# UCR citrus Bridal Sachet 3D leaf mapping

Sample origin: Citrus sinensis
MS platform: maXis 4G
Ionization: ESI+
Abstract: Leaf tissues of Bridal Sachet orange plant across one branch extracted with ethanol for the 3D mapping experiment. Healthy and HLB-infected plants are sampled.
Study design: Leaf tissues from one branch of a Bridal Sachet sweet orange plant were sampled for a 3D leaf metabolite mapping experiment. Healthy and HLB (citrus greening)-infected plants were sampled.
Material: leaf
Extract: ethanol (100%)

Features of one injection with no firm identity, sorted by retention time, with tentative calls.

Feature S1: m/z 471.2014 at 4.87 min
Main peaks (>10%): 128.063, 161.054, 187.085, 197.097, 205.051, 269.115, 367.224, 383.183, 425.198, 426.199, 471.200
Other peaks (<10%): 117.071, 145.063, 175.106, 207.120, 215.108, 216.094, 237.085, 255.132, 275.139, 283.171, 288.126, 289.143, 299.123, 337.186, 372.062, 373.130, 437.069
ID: Tentative composition C26H31O8+.

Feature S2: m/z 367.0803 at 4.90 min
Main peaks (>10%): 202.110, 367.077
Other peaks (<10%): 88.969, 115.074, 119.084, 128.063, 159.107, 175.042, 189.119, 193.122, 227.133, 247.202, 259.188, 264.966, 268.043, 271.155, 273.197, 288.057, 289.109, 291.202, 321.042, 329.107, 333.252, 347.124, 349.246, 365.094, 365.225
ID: Tentative composition C18H16NaO7+. A better scan would help confirm this.

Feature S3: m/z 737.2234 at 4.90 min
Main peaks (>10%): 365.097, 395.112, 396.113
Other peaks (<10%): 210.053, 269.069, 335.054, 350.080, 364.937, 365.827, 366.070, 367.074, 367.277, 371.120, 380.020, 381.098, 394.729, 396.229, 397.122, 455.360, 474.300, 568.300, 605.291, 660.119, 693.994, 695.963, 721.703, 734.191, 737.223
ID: Tentative composition C32H42NaO18+. A better scan would help confirm this. Confidence 0.82.

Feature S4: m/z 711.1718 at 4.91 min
Main peaks (>10%): 365.098, 367.081, 368.083
Other peaks (<10%): 134.095, 134.967, 195.107, 202.077, 238.007, 252.138, 294.209, 325.131, 345.084 [C23H14NaO2+], 345.111, 351.058 [C21H12NaO4+], 351.240, 352.060, 366.108, 366.738, 367.972, 370.092, 395.107, 401.184 [C28H26NaO+], 423.283, 429.970, 475.298, 509.312, 627.187, 697.140
ID: Tentative composition C36H32NaO14+. A better scan would help confirm this. Confidence 0.81.

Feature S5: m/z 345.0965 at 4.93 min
Main peaks (>10%): 330.075, 343.117, 345.097 [precursor]
Other peaks (<10%): 131.004, 136.048, 149.065, 154.020, 162.069, 181.015, 269.042, 284.068, 285.072, 287.058, 299.045, 301.082, 302.091, 304.986, 312.061, 312.978, 313.069 [C17H13O6+ (loss of CH4O)], 314.042, 314.074, 315.048 [C16H11O7+ (loss of C2H6)], 324.088, 329.064 [C17H13O7+ (loss of CH4)], 331.078, 332.078, 343.185
ID: The ion is C18H17O7+. Class: Flavonoids. Confidence 1.00.

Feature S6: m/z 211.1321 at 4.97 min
Main peaks (>10%): 81.072, 193.121 [C12H17O2+ (loss of H2O)], 211.134 [precursor]
Other peaks (<10%): 83.094, 91.055 [C7H7+ (loss of C5H12O3)], 119.085 [C9H11+ (loss of C3H8O3)], 148.117, 175.109, 186.966, 194.108
ID: Tentative composition C12H19O3+. Confidence 0.87.
Candidates for C12H18O3 [M+H]+, with the chance of each: 4,7-dioxadispiro[4.0.56.35]tetradecan-14-one, O=C1CCC2(CCCCO2)C12CCCO2, p=0.19 | sedanonic acid, CCCCC(=O)C1CCCC=C1C(=O)O, p=0.05 | 1-(5-acetyl-9-oxabicyclo[3.3.1]nonan-1-yl)ethanone, CC(=O)C12CCCC(C(C)=O)(CCC1)O2, p=0.05 | none of these, p=0.71

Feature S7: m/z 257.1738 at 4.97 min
Main peaks (>10%): 193.123 [C12H17O2+ (loss of C2H8O2)], 211.132 [C12H19O3+ (loss of C2H6O)], 225.045, 239.162 [C14H23O3+ (loss of H2O)]
Other peaks (<10%): 79.055 [C6H7+ (loss of C8H18O4)], 81.037, 99.080 [C6H11O+ (loss of C8H14O3)], 109.064 [C7H9O+ (loss of C7H16O3)], 123.099, 131.083, 132.089, 133.065 [C9H9O+ (loss of C5H16O3)], 134.073, 147.114, 157.020, 157.100 [C12H13+ (loss of C2H12O4)], 165.123, 212.140, 213.132, 213.816, 215.998, 220.947, 221.162, 223.062, 240.168, 241.172
ID: Ion C14H25O4+, likely [M+H]+ of C14H24O4; structure open. Confidence 0.83.

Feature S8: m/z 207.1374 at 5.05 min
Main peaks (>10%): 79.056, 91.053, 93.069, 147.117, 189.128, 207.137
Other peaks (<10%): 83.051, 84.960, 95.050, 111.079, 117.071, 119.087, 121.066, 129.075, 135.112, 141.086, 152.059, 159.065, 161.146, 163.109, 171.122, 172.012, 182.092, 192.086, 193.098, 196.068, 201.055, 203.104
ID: The ion is C13H19O2+.

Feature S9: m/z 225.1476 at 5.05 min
Main peaks (>10%): 79.056, 83.085 [C6H11+ (loss of C7H10O3)], 93.071 [C7H9+ (loss of C6H12O3)], 147.118, 161.130, 171.119, 207.138 [C13H19O2+ (loss of H2O)]
Other peaks (<10%): 81.069 [C6H9+ (loss of C7H12O3)], 83.051, 84.088, 91.055 [C7H7+ (loss of C6H14O3)], 107.087, 117.076, 119.089, 121.094, 123.079 [C8H11O+ (loss of C5H10O2)], 127.077, 131.001, 143.993, 148.119, 151.073, 161.096 [C11H13O+ (loss of C2H8O2)], 180.150, 187.032, 189.124, 202.024, 211.039, 225.152
ID: Ion C13H21O3+, likely [M+H]+ of C13H20O3; structure open. Confidence 0.79.

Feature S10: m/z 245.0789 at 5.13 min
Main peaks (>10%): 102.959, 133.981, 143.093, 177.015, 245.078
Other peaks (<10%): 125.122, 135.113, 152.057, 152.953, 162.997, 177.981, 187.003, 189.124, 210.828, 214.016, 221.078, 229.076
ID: Tentative composition C12H14NaO4+. Another ion of the same compound would help confirm this.

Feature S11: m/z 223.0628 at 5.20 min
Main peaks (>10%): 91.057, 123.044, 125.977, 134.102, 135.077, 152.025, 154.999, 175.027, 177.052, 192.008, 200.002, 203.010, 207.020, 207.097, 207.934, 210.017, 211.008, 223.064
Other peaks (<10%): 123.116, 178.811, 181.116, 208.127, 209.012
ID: Likely iron adduct ion: FeC7H19O4+. A better scan would help confirm this. Confidence 0.77.

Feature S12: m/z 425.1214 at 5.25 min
Main peaks (>10%): 395.072 [C19H16NaO8+ (loss of C2H6)], 425.120 [precursor]
Other peaks (<10%): 143.044, 179.000, 233.010, 263.171, 272.067, 285.029, 304.154, 322.049, 335.056, 336.060, 367.090, 377.050, 379.075 [C19H16NaO7+ (loss of C2H6O)], 380.047, 392.073, 394.959, 395.021, 396.073, 397.060, 397.090 [C19H18NaO8+ (loss of C2H4)], 401.066, 402.052, 410.096, 410.147, 411.103 [C20H20NaO8+ (loss of CH2)], 412.119
ID: Ion C21H22NaO8+, likely [M+Na]+ of C21H22O8; structure open. Class: Flavonoids. A better scan would help confirm this. Confidence 0.80.

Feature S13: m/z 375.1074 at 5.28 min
Main peaks (>10%): 197.005, 327.048 [C17H11O7+ (loss of C2H8O)], 345.060 [C17H13O8+ (loss of C2H6)], 360.084, 373.257, 375.109 [precursor]
Other peaks (<10%): 151.039, 153.015, 166.996, 169.015, 215.074, 271.057 [C15H11O5+ (loss of C4H8O3)], 299.049, 301.034, 302.039, 303.048, 313.067 [C17H13O6+ (loss of C2H6O2)], 316.055, 317.061 [C16H13O7+ (loss of C3H6O)], 324.038, 328.031, 329.062, 330.037, 342.067, 346.064, 358.099, 361.080, 367.184
ID: Ion C19H19O8+, likely [M+H]+ of C19H18O8; structure open. Class: Flavonoids. Confidence 0.98.
Candidates for C19H18O8 [M+H]+, with the chance of each: COc1ccc(O)cc1-c1cc(=O)c2c(O)c(OC)c(OC)c(OC)c2o1, p=0.11 | Gardenin D, COc1ccc(-c2cc(=O)c3c(O)c(OC)c(OC)c(OC)c3o2)cc1O, p=0.09 | 8-Methoxycirsilineol, COc1cc(-c2cc(=O)c3c(O)c(OC)c(OC)c(OC)c3o2)ccc1O, p=0.06 | none of these, p=0.74

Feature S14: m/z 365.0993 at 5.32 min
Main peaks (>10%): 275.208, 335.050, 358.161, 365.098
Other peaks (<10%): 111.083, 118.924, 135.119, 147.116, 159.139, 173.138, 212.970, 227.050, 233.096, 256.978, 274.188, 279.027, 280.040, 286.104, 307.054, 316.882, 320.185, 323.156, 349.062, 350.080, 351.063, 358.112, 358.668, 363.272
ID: Tentative composition C19H18NaO6+.

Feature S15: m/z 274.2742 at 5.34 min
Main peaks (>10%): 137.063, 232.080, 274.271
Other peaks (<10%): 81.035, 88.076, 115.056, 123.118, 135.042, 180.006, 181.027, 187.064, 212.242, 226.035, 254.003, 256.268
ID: Tentative composition C16H36NO2+. A better scan would help confirm this.

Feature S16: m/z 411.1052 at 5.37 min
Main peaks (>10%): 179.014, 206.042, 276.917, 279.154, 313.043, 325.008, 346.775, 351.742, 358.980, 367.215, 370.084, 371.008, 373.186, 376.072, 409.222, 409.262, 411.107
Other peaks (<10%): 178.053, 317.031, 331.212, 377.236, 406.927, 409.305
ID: Tentative composition C20H20NaO8+. A better scan would help confirm this.

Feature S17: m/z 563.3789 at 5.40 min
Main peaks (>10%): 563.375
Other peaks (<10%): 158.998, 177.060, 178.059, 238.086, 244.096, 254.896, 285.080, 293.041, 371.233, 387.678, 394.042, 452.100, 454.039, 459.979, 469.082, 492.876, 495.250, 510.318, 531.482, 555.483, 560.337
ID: Tentative composition C27H56NaO10+. Another ion of the same compound would help confirm this.

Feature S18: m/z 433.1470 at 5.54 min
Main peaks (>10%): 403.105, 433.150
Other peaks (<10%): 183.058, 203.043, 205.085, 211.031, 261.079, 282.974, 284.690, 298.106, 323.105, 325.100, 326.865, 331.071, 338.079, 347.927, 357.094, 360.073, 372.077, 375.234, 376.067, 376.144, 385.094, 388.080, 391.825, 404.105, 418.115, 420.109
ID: The ion is C22H25O9+. A better scan would help confirm this.

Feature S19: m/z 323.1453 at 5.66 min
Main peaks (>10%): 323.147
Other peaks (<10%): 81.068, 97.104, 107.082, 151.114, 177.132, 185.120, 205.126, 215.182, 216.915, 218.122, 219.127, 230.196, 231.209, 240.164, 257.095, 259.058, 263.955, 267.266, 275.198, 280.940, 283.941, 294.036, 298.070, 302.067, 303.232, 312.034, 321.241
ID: The ion is C15H24NaO6+. Another ion of the same compound would help confirm this.
